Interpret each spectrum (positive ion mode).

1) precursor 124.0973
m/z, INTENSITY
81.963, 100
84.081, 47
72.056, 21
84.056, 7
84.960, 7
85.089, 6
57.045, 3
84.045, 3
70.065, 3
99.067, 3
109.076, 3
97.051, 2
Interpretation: No formula scored well. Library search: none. Eluted at 7.2 min.

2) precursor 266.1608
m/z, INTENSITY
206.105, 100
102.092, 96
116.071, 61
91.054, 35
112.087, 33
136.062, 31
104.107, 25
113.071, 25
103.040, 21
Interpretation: Losses from the precursor: C6H10O5 to 104.107. By mass alone: 136.062 C5H6N5+, 116.071 C5H10NO2+, 113.071 C5H9N2O+, 112.087 C5H10N3+, 104.107 C5H14NO+, 103.040 C4H7O3+, 102.092 C5H12NO+. Often a marker: 136.062 (protonated adenine), 104.107 (choline); isomers are possible. No formula scored well. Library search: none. Eluted at 7.2 min.

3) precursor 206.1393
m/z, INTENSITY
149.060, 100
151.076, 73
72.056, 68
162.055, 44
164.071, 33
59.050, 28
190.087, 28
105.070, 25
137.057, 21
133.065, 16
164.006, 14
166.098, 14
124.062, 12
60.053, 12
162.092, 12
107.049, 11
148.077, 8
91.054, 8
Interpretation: Ion formula probably C9H20NO4+. This spectrum alone may not be enough to confirm it. Some main peaks are unassigned, so the spectrum may be mixed. Eluted at 7.2 min.

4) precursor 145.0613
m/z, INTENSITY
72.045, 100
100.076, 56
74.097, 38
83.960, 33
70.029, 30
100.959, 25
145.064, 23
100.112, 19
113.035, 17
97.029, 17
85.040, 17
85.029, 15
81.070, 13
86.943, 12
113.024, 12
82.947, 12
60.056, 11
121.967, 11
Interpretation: Ion formula probably C5H9N2O3+. A better scan would help confirm this. Eluted at 7.3 min.

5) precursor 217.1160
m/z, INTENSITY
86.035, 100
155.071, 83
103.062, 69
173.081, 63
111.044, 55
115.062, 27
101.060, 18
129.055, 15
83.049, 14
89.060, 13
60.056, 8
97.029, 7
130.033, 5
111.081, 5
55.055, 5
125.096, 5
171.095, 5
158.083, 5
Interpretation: By mass alone: 89.060 C4H9O2+. No formula scored well. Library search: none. Eluted at 7.3 min.

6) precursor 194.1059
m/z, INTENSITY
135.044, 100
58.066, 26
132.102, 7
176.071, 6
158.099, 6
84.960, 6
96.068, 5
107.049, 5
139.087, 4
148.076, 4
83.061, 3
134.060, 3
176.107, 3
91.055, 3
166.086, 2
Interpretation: By mass alone: 58.066 C3H8N+. No formula scored well. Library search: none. Eluted at 7.3 min.

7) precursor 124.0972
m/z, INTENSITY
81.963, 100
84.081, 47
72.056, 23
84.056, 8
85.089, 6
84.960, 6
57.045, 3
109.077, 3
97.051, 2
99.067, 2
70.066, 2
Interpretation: No formula scored well. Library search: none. Eluted at 7.3 min.

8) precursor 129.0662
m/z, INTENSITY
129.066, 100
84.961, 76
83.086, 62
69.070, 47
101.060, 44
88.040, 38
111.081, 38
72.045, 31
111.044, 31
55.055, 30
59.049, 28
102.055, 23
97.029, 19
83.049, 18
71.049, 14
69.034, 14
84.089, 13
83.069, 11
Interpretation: Ion formula C5H9N2O2+; adduct and structure open. Eluted at 7.3 min.

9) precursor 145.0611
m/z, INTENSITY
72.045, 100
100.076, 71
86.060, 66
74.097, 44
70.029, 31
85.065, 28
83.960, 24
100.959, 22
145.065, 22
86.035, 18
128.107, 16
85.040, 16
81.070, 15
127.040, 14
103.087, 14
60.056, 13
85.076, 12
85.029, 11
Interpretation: Ion formula probably C5H9N2O3+. Eluted at 7.3 min.

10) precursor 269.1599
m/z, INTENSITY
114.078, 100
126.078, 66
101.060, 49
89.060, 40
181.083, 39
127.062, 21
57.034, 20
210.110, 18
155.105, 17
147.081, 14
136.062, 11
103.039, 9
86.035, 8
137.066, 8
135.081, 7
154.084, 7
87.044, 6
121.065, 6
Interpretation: Ion formula C11H25O7+; adduct and structure open. A better scan would help confirm this. Some main peaks are unassigned, so the spectrum may be mixed. Eluted at 7.4 min.

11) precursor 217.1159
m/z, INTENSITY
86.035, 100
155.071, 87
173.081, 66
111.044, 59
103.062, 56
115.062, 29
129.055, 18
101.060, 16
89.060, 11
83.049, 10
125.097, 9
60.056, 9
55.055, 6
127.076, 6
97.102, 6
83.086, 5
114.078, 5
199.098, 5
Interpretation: By mass alone: 89.060 C4H9O2+. No formula scored well. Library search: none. Eluted at 7.4 min.

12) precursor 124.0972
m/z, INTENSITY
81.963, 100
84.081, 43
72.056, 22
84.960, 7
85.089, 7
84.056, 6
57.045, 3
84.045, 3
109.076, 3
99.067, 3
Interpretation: No formula scored well. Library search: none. Eluted at 7.4 min.

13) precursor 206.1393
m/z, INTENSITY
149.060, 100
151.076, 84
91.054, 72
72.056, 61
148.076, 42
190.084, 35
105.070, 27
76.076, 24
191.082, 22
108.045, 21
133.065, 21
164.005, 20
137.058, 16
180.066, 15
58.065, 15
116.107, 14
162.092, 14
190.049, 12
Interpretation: Ion formula probably C9H20NO4+. This spectrum alone may not be enough to confirm it. Some main peaks are unassigned, so the spectrum may be mixed. Eluted at 7.4 min.

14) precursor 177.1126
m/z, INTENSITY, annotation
59.050, 100, C3H7O+ (loss of C5H10O3)
100.959, 47, 
87.081, 20, C5H11O+ (loss of C3H6O3)
149.024, 18, 
162.959, 5, 
86.943, 5, 
144.949, 5, 
149.060, 4, 
131.086, 3, 
98.985, 3, 
159.081, 3, 
130.933, 3, 
102.938, 3, 
102.092, 2, 
Interpretation: Likely formula C8H16O4 ([M+H]+, ion C8H17O4+). Eluted at 7.4 min.
Possible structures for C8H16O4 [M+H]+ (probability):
  0.10 1-ethoxypropan-2-yl ethyl carbonate, CCOCC(C)OC(=O)OCC
  0.90 something else

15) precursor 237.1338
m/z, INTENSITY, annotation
103.039, 100, C4H7O3+ (loss of C6H14O3)
114.078, 32, 
126.078, 17, 
59.050, 16, C3H7O+ (loss of C7H14O5)
160.069, 16, 
192.102, 12, 
117.055, 9, C5H9O3+ (loss of C5H12O3)
163.040, 7, 
177.055, 7, 
81.034, 6, C5H5O+ (loss of C5H16O5)
124.062, 6, 
165.103, 5, 
159.065, 4, C7H11O4+ (loss of C3H10O2)
57.034, 4, C3H5O+ (loss of C7H16O5)
191.106, 4, 
149.096, 4, 
83.085, 4, 
219.080, 4, 
Interpretation: Likely formula C10H20O6 ([M+H]+, ion C10H21O6+). Eluted at 7.4 min.

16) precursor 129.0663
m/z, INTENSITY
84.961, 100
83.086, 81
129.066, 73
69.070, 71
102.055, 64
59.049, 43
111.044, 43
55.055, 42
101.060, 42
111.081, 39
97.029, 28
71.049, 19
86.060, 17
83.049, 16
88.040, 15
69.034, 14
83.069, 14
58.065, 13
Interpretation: Ion formula C5H9N2O2+; adduct and structure open. Eluted at 7.4 min.

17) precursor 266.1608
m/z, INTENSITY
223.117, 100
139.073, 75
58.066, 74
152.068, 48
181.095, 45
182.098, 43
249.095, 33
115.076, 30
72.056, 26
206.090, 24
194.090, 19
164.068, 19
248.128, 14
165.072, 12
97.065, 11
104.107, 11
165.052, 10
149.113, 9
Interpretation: Losses from the precursor: C6H10O5 to 104.107. By mass alone: 115.076 C6H11O2+, 104.107 C5H14NO+, 72.056 C2H6N3+, 58.066 C3H8N+. No formula scored well. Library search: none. Eluted at 7.4 min.

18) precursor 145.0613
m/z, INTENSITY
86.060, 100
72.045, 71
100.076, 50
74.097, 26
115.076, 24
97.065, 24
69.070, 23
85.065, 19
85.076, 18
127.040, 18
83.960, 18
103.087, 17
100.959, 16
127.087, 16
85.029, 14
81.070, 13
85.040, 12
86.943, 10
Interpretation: Ion formula probably C5H9N2O3+. Eluted at 7.4 min.

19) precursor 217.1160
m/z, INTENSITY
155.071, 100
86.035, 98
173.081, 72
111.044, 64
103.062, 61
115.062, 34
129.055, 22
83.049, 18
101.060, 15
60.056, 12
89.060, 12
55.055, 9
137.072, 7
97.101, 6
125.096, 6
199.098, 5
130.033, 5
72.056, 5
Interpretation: By mass alone: 89.060 C4H9O2+. No formula scored well. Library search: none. Eluted at 7.4 min.

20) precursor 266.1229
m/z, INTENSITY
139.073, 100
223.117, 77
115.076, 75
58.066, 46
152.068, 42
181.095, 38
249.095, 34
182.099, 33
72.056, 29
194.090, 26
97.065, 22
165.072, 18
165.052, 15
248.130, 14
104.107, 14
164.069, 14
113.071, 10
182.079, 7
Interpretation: Losses from the precursor: HNCO to 223.117. By mass alone: 115.076 C6H11O2+, 113.071 C5H9N2O+, 104.107 C5H14NO+, 97.065 C6H9O+, 72.056 C2H6N3+, 58.066 C3H8N+. No formula scored well. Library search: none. Eluted at 7.4 min.

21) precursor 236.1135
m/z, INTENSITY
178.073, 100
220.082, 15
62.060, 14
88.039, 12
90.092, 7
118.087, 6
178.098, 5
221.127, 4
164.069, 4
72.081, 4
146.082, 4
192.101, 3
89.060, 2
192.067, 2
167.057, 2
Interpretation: By mass alone: 118.087 C5H12NO2+, 90.092 C4H12NO+, 88.039 C3H6NO2+, 62.060 C2H8NO+. No formula scored well. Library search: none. Eluted at 7.4 min.

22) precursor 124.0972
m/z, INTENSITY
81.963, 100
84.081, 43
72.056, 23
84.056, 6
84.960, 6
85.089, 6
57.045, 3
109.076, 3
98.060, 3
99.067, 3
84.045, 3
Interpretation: No formula scored well. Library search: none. Eluted at 7.4 min.

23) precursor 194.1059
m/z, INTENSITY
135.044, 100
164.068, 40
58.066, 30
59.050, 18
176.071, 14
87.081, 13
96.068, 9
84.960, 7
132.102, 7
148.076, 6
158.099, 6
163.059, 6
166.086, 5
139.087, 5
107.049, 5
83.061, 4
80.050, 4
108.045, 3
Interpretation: By mass alone: 87.081 C5H11O+, 59.050 C3H7O+, 58.066 C3H8N+. No formula scored well. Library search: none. Eluted at 7.4 min.

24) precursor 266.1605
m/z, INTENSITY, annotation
115.076, 100, C6H11O2+ (loss of C5H13NO4)
97.065, 30, C6H9O+ (loss of C5H15NO5)
223.116, 20, 
139.073, 19, 
249.096, 10, 
182.098, 10, 
69.070, 10, C5H9+ (loss of C6H15NO6)
181.095, 9, 
152.068, 7, 
87.081, 7, C5H11O+ (loss of C6H13NO5)
72.056, 5, 
57.034, 4, C3H5O+
248.129, 4, 
165.072, 4, 
58.065, 4, 
75.044, 4, 
59.049, 3, 
103.039, 3, 
Interpretation: Ion formula probably C11H24NO6+. Eluted at 7.5 min.

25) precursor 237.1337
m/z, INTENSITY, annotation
59.050, 100, C3H7O+ (loss of C7H14O5)
103.039, 56, C4H7O3+ (loss of C6H14O3)
114.078, 41, 
160.069, 17, 
126.078, 13, 
192.103, 13, 
124.062, 9, 
159.066, 8, C7H11O4+ (loss of C3H10O2)
57.034, 6, C3H5O+ (loss of C7H16O5)
126.092, 6, 
121.851, 5, 
81.034, 4, C5H5O+ (loss of C5H16O5)
132.066, 4, 
64.996, 4, 
57.969, 4, 
Interpretation: Likely formula C10H20O6 ([M+H]+, ion C10H21O6+). Eluted at 7.5 min.

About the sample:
Instrument: Q Exactive
Preparation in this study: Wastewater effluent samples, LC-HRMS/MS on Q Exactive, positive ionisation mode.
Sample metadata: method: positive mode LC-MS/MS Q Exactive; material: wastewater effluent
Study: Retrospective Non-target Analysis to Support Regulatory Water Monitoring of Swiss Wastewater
Tags: wastewater, wastewater effluent
